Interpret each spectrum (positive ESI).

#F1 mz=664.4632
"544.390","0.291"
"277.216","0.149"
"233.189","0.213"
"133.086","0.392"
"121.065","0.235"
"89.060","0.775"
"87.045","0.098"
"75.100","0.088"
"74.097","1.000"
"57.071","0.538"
Ion formula C34H66NO11+; adduct and structure open. A better scan would help confirm this. Elutes at 599 s.
Assigned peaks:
- 133.086 C6H13O3+
- 121.065 C8H9O+
- 89.060 C4H9O2+
- 87.045 C4H7O2+
- 57.071 C4H9+

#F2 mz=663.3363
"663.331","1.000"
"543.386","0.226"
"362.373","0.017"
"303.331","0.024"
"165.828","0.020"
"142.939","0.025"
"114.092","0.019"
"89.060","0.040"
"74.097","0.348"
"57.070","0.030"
Fragments with one fitting formula: 114.092 C6H12NO+, 89.060 C4H9O2+, 74.097 C4H12N+, 57.070 C4H9+. Elutes at 608 s.

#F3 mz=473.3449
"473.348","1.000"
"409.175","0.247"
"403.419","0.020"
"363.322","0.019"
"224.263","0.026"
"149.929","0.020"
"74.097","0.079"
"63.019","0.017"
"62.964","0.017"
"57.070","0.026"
Best ion formula, uncertain: C24H50NaO7+. This ion alone may not settle the call. Elutes at 611 s.

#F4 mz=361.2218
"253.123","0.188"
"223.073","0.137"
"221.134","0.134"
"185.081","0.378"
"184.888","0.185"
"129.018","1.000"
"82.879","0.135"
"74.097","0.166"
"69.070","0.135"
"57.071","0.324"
Tentatively Tributyl citrate, CCCCOC(=O)CC(O)(CC(=O)OCCCC)C(=O)OCCCC or a related isomer (C18H32O7, [M+H]+). Class: Carboxylic acids and derivatives. Elutes at 613 s.
Chance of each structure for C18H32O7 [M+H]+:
- 0.44 Tributyl citrate, CCCCOC(=O)CC(O)(CC(=O)OCCCC)C(=O)OCCCC
- 0.11 tris(2-methylpropyl) 2-hydroxypropane-1,2,3-tricarboxylate, CC(C)COC(=O)CC(O)(CC(=O)OCC(C)C)C(=O)OCC(C)C
- 0.07 5-hexoxy-3-hexoxycarbonyl-3-hydroxy-5-oxopentanoic acid, CCCCCCOC(=O)CC(O)(CC(=O)O)C(=O)OCCCCCC
- 0.03 CCCCOC(=O)CC(O)(CC(=O)OCC(C)C)C(=O)OCCCC
- 0.35 something else
Assigned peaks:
- 185.081 C9H13O4+ (loss of C9H20O3)
- 129.018 C5H5O4+
- 69.070 C5H9+
- 57.071 C4H9+

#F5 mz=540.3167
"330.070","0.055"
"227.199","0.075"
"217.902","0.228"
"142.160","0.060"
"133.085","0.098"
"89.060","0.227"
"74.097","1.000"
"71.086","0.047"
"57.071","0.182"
Fragments with one fitting formula: 142.160 C9H20N+, 89.060 C4H9O2+, 74.097 C4H12N+. Elutes at 613 s.

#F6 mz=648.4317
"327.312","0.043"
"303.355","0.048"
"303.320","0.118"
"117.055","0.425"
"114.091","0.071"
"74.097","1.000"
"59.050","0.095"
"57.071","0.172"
Ion formula C33H62NO11+; adduct and structure open. Class: Benzene and substituted derivatives. A better scan would help confirm this. Elutes at 619 s.
Assigned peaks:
- 117.055 C5H9O3+
- 59.050 C3H7O+
- 57.071 C4H9+

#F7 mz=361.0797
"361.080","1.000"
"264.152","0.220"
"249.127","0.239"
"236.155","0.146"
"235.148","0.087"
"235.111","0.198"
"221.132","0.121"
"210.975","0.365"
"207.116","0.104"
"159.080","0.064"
No confident match or formula. Elutes at 621 s.

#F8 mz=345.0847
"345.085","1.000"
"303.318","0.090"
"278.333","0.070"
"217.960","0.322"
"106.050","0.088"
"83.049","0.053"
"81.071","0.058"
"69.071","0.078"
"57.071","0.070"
Fragments with one fitting formula: 106.050 C3H8NO3+, 83.049 C5H7O+. Elutes at 624 s.

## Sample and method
Source given for the study: environmental samples
MS platform: Q Exactive HF
Preparation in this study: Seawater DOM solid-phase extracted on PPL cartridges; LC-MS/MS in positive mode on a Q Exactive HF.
Run details: setting: incubation experiment E1; extract: PPL solid-phase extraction; method: LC-MS/MS positive mode, Q Exactive HF; material: seawater dissolved organic matter
Data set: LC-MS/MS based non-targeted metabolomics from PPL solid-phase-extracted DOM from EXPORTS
